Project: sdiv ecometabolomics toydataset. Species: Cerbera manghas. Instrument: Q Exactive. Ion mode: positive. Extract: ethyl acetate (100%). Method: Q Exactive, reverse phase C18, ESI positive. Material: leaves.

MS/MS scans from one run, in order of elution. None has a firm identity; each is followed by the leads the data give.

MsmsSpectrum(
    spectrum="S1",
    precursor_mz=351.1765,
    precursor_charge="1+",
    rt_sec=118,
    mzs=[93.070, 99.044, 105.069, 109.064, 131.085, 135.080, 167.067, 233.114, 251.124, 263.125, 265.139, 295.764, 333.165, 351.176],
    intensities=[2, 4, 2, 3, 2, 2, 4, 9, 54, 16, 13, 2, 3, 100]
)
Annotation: Tentative formulas, best first: C14H27N2O8+, score 0.72. The first would be C14H26N2O8 as [M+H]+. If C14H27N2O8+: main product ions: 333.165 C14H25N2O7+, 265.139 C10H21N2O6+, 263.125 C10H19N2O6+, 251.124 C9H19N2O6+, 233.114 C9H17N2O5+, 167.067 C4H11N2O5+, 135.080 C9H11O+, 109.064 C7H9O+, 105.069 C8H9+, 99.044 C5H7O2+, 93.070 C7H9+. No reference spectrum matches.

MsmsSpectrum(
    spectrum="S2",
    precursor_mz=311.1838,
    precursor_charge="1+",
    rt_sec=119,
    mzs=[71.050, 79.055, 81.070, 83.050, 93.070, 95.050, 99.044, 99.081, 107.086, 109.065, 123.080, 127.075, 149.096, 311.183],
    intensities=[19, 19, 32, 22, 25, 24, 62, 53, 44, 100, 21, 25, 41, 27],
    ion=["C4H7O+", "C6H7+", "C6H9+", "C5H7O+", "C7H9+", "C6H7O+", "C5H7O2+", "C6H11O+", "C8H11+", "C7H9O+", "C8H11O+ (C9H16O4 lost)", "C7H11O2+ (C10H16O3 lost)", "C10H13O+ (C7H14O4 lost)", "precursor"]
)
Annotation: Best ion formula, uncertain: C17H27O5+.

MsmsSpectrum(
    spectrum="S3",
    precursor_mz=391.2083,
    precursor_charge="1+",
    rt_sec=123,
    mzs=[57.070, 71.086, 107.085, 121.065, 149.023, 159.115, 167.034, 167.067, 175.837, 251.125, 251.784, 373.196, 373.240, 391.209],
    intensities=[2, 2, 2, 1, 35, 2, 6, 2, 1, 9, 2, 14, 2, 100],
    ion=["C4H9+", "C5H11+", "C8H11+", "C8H9O+", "C8H5O3+", "", "C8H7O4+", "", "", "C12H20NaO4+ (C8H12O2 lost)", "", "", "", "precursor"]
)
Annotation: C20H32NaO6+; most likely C20H32O6 as [M+Na]+. No structure assigned.
